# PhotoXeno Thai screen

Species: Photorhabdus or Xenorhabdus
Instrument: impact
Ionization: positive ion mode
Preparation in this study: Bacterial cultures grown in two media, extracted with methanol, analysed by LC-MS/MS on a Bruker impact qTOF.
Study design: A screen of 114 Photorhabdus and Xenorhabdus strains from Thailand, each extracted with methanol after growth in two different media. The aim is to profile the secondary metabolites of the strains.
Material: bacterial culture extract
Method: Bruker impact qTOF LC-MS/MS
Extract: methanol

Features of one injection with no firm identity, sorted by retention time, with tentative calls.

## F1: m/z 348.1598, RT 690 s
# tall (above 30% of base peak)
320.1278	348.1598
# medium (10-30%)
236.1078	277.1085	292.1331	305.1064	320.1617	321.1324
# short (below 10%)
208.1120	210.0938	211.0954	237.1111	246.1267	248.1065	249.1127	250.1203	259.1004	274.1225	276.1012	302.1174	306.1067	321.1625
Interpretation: Likely iron adduct ion: FeC15H32O5+. Estimated probability 0.81.

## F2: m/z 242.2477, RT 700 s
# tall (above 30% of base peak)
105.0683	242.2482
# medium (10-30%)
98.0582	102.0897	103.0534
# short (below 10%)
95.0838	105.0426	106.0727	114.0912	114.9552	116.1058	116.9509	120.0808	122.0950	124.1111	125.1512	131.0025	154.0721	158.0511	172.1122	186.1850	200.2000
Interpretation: Candidate ion formulas, none certain: C15H32NO+ 0.40.

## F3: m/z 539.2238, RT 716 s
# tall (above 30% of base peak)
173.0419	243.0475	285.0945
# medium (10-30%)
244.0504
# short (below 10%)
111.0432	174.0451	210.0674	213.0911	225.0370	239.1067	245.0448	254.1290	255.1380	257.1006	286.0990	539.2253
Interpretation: Ion formula probably C34H35O4S+. Estimated probability 0.67.
Peak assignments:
  539.2253 C34H35O4S+ precursor
  285.0945 C17H17O2S+
  243.0475 C14H11O2S+
  173.0419 C11H9S+
  111.0432 C6H7O2+

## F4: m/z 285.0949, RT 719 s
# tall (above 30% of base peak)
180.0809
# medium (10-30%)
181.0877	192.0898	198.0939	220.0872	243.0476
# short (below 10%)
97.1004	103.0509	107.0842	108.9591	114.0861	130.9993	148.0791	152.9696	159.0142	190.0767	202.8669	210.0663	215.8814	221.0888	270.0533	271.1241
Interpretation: Neutral losses: C3H6 to 243.0476. Small ions: 97.1004 C7H13+.

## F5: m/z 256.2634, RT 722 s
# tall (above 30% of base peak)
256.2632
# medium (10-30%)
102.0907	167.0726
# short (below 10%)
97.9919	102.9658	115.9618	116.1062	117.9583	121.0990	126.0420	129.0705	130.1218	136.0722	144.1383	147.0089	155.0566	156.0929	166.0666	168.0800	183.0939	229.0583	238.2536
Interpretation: Ion formula probably C16H34NO+. This scan alone may not settle the call.

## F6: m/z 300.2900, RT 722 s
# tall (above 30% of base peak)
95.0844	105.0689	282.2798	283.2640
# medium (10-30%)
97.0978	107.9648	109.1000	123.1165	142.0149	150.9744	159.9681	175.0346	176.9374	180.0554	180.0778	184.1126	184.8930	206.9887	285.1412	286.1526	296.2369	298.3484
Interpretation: Ion formula probably C18H38NO2+. Much of the strong signal is not assigned to this ion.

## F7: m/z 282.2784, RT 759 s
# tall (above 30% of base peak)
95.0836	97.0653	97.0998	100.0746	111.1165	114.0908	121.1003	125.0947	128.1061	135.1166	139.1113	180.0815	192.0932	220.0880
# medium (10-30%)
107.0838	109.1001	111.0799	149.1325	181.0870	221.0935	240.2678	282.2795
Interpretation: Ion formula C18H36NO+; adduct and structure open. Estimated probability 1.00.
Peak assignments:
  282.2795 C18H36NO+ precursor
  240.2678 C16H34N+ (C2H2O lost)
  149.1325 C11H17+ (C7H19NO lost)
  139.1113 C9H15O+ (C9H21N lost)
  135.1166 C10H15+ (C8H21NO lost)
  128.1061 C7H14NO+ (C11H22 lost)
  125.0947 C8H13O+ (C10H23N lost)
  121.1003 C9H13+ (C9H23NO lost)
  114.0908 C6H12NO+ (C12H24 lost)
  111.1165 C8H15+ (C10H21NO lost)
  111.0799 C7H11O+ (C11H25N lost)
  109.1001 C8H13+ (C10H23NO lost)
  107.0838 C8H11+ (C10H25NO lost)
  100.0746 C5H10NO+ (C13H26 lost)
  97.0998 C7H13+ (C11H23NO lost)
  97.0653 C6H9O+ (C12H27N lost)
  95.0836 C7H11+ (C11H25NO lost)

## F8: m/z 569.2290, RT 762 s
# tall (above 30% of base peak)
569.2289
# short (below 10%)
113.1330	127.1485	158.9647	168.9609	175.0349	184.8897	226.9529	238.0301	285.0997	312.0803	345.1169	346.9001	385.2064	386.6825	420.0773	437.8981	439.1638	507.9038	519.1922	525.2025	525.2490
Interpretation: Small ions: 127.1485 C9H19+, 113.1330 C8H17+.

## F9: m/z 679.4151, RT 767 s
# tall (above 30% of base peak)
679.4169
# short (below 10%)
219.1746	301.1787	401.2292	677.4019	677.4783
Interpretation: Ion formula probably C39H60NaO8+.

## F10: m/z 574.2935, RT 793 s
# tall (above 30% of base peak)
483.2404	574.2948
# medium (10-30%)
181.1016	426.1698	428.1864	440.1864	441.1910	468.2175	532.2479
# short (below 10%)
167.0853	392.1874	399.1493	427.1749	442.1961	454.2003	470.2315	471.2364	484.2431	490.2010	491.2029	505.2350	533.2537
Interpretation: Neutral losses: C3H6 to 532.2479. Candidate ion formulas, none certain: C38H40NO4+ 0.11.

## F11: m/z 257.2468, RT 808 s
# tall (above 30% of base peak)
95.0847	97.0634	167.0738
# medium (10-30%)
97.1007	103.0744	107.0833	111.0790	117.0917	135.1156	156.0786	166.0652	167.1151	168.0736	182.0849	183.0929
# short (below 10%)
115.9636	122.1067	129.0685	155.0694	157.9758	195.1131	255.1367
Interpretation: Ion formula probably C16H33O2+. Much of the strong signal is not assigned to this ion.

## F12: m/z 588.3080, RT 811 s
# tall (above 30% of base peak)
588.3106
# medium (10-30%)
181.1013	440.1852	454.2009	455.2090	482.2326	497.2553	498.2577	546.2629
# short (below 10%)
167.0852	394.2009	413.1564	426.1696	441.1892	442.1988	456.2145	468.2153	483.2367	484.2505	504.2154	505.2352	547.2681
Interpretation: Neutral losses: C3H6 to 546.2629. Candidate ion formulas, none certain: C39H42NO4+ 0.11.

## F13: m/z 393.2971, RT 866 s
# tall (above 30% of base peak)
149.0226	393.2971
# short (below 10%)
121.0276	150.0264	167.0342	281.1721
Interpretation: Likely formula C22H42O4 ([M+Na]+, ion C22H42NaO4+).

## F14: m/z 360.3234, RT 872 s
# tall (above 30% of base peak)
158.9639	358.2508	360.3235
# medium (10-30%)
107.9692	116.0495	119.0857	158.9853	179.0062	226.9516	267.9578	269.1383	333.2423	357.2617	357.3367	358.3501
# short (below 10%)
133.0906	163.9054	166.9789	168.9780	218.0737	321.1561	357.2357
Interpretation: Ion formula C22H43NNaO+; adduct and structure open. This ion alone may not settle the call. Much of the strong signal is not assigned to this ion.

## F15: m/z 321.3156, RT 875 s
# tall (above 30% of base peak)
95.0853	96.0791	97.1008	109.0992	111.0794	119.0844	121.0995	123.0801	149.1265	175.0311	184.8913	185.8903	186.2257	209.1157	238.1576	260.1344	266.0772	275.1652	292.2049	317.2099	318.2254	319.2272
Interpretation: Ion formula probably C22H41O+. This ion alone may not settle the call. Much of the strong signal is not assigned to this ion.
